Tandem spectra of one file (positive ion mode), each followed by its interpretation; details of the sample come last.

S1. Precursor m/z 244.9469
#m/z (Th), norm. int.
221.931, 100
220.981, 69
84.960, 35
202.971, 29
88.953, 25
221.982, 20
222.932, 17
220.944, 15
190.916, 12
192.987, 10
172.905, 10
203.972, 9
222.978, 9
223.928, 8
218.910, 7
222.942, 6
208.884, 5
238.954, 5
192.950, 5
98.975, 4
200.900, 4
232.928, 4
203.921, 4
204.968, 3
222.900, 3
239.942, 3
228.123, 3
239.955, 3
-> Likely inorganic or metal-containing ion. Eluted at 0.2 min.

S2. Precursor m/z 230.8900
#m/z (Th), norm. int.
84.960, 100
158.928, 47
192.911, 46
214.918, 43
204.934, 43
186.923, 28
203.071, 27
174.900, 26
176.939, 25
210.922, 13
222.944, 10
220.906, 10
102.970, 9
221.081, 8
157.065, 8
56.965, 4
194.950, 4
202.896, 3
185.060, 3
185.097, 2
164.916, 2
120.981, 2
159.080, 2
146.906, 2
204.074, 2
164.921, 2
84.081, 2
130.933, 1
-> Likely inorganic or metal-containing ion. Eluted at 0.2 min.

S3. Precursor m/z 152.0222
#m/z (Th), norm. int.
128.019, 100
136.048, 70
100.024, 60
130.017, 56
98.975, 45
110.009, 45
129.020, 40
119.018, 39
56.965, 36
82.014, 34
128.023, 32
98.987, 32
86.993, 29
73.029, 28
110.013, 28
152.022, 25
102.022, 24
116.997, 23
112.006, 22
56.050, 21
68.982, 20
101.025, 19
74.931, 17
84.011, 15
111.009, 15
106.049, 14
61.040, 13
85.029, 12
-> Losses from the precursor: C2H2O to 110.013. Small ions: 73.029 C3H5O2+. Eluted at 0.3 min.

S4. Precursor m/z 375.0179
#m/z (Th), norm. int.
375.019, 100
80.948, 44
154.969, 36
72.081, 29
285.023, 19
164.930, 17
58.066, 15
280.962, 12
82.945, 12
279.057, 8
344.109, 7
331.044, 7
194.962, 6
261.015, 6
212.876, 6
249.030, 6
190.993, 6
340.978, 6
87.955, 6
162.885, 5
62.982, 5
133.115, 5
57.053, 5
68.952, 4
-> Small ions: 72.081 C4H10N+, 58.066 C3H8N+. Eluted at 0.3 min.

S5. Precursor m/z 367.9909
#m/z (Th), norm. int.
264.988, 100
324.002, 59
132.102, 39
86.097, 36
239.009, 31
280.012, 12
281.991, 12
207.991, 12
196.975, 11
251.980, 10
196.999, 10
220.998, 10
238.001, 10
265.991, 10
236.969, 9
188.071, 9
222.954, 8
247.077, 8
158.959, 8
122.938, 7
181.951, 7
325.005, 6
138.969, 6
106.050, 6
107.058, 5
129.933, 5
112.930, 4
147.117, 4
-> Likely metal adduct ion. Eluted at 0.4 min.

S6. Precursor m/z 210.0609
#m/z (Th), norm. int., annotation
129.018, 100, C5H5O4+ (CH7NO3 lost)
157.013, 46, C6H5O5+ (2 H2O + NH3 lost)
153.055, 43, 
147.029, 39, C5H7O5+ (CH5NO2 lost)
166.086, 32, 
149.060, 29, 
139.003, 23, 
175.024, 16, C6H7O6+ (H2O + NH3 lost)
195.066, 14, 
80.948, 8, 
167.079, 6, 
91.888, 6, 
164.107, 5, 
111.008, 5, C5H3O3+ (CH9NO4 lost)
194.082, 5, 
125.060, 5, 
124.037, 4, 
130.022, 4, 
81.034, 3, 
182.081, 3, 
132.012, 3, 
134.060, 3, 
192.102, 3, 
165.064, 3, 
82.905, 3, 
120.081, 3, 
186.967, 3, 
68.997, 3, 
-> Likely Citric acid, O=C(O)CC(O)(CC(=O)O)C(=O)O (C6H8O7, [M+NH4]+). Likely class: Carboxylic acids and derivatives. Eluted at 0.4 min.
Possible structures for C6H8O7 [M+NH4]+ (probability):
- Citric acid, O=C(O)CC(O)(CC(=O)O)C(=O)O (71%)
- 2-(dioxiran-3-ylmethyl)-2-hydroxybutanedioic acid, O=C(O)CC(O)(CC1OO1)C(=O)O (9%)
- not listed (20%)

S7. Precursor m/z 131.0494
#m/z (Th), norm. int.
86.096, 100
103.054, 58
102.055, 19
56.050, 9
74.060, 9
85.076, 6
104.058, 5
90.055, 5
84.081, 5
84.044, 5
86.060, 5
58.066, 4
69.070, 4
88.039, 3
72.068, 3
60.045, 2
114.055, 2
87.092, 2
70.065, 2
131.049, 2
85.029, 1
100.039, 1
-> Losses from the precursor: CO to 103.054. Small ions: 103.054 C8H7+, 85.076 C4H9N2+, 56.050 C3H6N+. Eluted at 0.5 min.

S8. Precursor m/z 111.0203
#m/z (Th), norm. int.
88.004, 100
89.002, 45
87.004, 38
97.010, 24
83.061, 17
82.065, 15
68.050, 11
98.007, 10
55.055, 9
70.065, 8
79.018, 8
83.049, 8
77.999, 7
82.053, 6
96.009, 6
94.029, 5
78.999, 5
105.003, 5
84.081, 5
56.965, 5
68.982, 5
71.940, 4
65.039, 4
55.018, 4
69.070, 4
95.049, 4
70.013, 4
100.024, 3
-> Unassigned. Eluted at 1.3 min.

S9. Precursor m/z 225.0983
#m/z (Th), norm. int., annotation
225.098, 100, C9H13N4O3+ (precursor)
168.077, 25, C7H10N3O2+ (C2H3NO lost)
210.075, 6, C8H10N4O3+•
105.034, 3, C7H5O+
153.053, 2, 
169.080, 2, 
183.088, 1, C7H11N4O2+ (C2H2O lost)
180.066, 1, 
83.061, 1, 
169.074, 1, 
143.959, 1, 
156.975, 1, 
102.040, 1, 
79.055, 1, 
168.855, 1, 
110.879, 1, 
114.055, 1, 
55.905, 1, 
95.114, 1, 
-> Likely Theacrine, Cn1c(=O)c2c(n(C)c1=O)n(C)c(=O)n2C (C9H12N4O3, [M+H]+). Likely class: Imidazopyrimidines. Eluted at 1.7 min.
Possible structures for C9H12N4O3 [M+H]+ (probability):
- Theacrine, Cn1c(=O)c2c(n(C)c1=O)n(C)c(=O)n2C (71%)
- not listed (29%)

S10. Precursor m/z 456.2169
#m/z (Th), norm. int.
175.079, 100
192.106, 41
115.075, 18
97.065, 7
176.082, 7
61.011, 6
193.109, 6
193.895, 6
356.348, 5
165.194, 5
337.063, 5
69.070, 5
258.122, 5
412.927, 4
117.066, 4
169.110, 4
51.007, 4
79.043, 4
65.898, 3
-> Ranked ion formulas (unconfirmed): C21H34N3O6S+, score 0.11. Small ions: 115.075 C6H11O2+, 97.065 C6H9O+. Eluted at 1.9 min.

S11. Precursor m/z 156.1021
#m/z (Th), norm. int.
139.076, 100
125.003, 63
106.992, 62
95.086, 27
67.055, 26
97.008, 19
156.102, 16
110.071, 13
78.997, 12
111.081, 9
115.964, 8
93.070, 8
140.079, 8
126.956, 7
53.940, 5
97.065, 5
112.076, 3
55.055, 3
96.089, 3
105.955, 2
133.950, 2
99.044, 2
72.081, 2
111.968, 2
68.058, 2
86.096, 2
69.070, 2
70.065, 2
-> Ion formula C8H14NO2+; adduct and structure open. Eluted at 2.1 min.

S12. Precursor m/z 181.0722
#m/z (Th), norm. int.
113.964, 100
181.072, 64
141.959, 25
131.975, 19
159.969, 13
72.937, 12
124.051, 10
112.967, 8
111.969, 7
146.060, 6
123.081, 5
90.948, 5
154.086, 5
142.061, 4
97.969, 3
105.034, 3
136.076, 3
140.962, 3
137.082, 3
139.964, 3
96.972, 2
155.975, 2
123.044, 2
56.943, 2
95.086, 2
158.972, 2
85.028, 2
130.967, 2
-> Ion formula probably C7H9N4O2+. Much of the strong signal is not assigned to this ion. Eluted at 2.2 min.

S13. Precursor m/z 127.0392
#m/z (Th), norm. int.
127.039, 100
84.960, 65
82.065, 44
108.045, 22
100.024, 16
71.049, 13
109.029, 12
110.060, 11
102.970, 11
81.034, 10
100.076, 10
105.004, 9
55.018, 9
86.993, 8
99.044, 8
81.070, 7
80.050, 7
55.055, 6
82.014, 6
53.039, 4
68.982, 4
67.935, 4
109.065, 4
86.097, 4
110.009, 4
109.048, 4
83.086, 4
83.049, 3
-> Ion formula probably C6H7O3+. Another ion of the same compound would help confirm this. Much of the strong signal is not assigned to this ion. Eluted at 2.4 min.

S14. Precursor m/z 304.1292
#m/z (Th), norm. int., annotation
130.065, 100, C9H8N+ indolylmethyl (quinolinium)
147.077, 17, C5H11N2O3+ from *NC(CCC(N)=O)C(=O)O
129.066, 16, C5H9N2O2+
130.050, 15, C5H8NO3+ from *C(CCC(N)=O)C(=O)O
158.060, 10, C10H8NO+ from *C(=O)Cc1c[nH]c2ccccc12
131.069, 9, 
175.087, 5, C10H11N2O+ from *NC(=O)Cc1c[nH]c2ccccc12
84.045, 5, C4H6NO+
241.097, 4, C14H13N2O2+ (CH5NO2 lost)
83.061, 4, C4H7N2+
175.035, 3, 
101.071, 3, 
213.103, 2, 
90.977, 2, 
208.884, 2, 
226.893, 2, 
109.065, 2, 
107.049, 2, 
159.064, 2, 
176.090, 2, 
108.053, 2, 
169.086, 1, 
59.060, 1, 
-> Likely indol-3-ylacetylglutamine, NC(=O)CCC(NC(=O)Cc1c[nH]c2ccccc12)C(=O)O (C15H17N3O4, [M+H]+). Likely class: Carboxylic acids and derivatives. Eluted at 2.4 min.
Possible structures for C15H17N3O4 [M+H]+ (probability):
- indol-3-ylacetylglutamine, NC(=O)CCC(NC(=O)Cc1c[nH]c2ccccc12)C(=O)O (72%)
- not listed (28%)

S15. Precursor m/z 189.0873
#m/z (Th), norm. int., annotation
102.055, 100, C4H8NO2+ (C3H5NO2 lost)
111.081, 20, 
56.050, 17, C3H6N+
189.087, 17, C7H13N2O4+ (precursor)
125.096, 16, 
167.977, 14, 
58.066, 13, C3H8N+
148.977, 11, 
71.049, 9, C4H7O+
153.091, 9, 
139.983, 9, 
118.950, 8, 
120.965, 8, 
162.055, 7, 
166.988, 7, 
143.082, 7, C6H11N2O2+ (CH2O2 lost)
116.071, 6, C5H10NO2+ (C2H3NO2 lost)
171.138, 6, 
72.081, 6, C4H10N+
97.101, 5, 
83.086, 5, C6H11+
97.065, 5, C6H9O+ (CH4N2O3 lost)
172.097, 5, 
130.074, 4, 
121.973, 4, 
116.966, 4, 
135.117, 4, 
93.070, 4, 
-> Ion formula C7H13N2O4+; adduct and structure open. Likely class: Carboxylic acids and derivatives. This scan alone may not settle the call. Eluted at 2.4 min.

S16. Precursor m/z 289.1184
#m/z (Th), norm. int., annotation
289.118, 100, C15H17N2O4+ (precursor)
217.097, 41, C12H13N2O2+ (C3H4O2 lost)
162.091, 11, C10H12NO+
216.089, 8, 
187.087, 8, C11H11N2O+
164.921, 7, 
157.179, 6, 
81.069, 5, C6H9+
90.074, 5, 
-> Ion C15H17N2O4+, likely [M+H]+ of C15H16N2O4; structure open. Eluted at 2.4 min.
Possible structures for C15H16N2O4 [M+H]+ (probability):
- O=C(O)CCOc1ccc2nc3n(c(=O)c2c1)CCCC3 (11%)
- not listed (89%)

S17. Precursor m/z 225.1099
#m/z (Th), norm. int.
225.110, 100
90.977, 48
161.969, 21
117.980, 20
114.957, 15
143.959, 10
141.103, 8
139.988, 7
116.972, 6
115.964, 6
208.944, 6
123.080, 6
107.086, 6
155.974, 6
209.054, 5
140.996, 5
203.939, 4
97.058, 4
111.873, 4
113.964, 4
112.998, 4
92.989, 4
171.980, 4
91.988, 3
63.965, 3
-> Ion formula probably C10H18NaO4+. This spectrum alone may not be enough to confirm it. Much of the strong signal is not assigned to this ion. Eluted at 2.5 min.

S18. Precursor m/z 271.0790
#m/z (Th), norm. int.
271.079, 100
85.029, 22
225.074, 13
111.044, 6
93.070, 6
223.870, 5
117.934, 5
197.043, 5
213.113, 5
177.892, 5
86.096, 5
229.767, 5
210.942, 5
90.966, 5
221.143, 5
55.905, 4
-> Losses from the precursor: CH2O2 to 225.074. Small ions: 111.044 C6H7O2+, 93.070 C7H9+, 85.029 C4H5O2+. Eluted at 2.6 min.

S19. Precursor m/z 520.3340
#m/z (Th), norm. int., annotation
89.060, 100, C4H9O2+
133.086, 63, C6H13O3+
87.044, 12, C4H7O2+
90.063, 10, 
177.113, 10, C8H17O4+
91.890, 9, 
518.365, 8, 
498.187, 8, 
449.135, 8, 
277.184, 8, 
304.809, 7, 
176.821, 7, 
255.319, 7, 
218.943, 7, 
50.025, 5, 
-> Tentatively undecaethylene glycol, OCCOCCOCCOCCOCCOCCOCCOCCOCCOCCOCCO (C22H46O12, [M+NH4]+). Likely class: Organooxygen compounds. This scan alone may not settle the call. Eluted at 2.6 min.
Possible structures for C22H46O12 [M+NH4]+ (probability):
- undecaethylene glycol, OCCOCCOCCOCCOCCOCCOCCOCCOCCOCCOCCO (53%)
- not listed (47%)

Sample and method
Organism or sample type: Homo sapiens
Acquired on: Q Exactive
Study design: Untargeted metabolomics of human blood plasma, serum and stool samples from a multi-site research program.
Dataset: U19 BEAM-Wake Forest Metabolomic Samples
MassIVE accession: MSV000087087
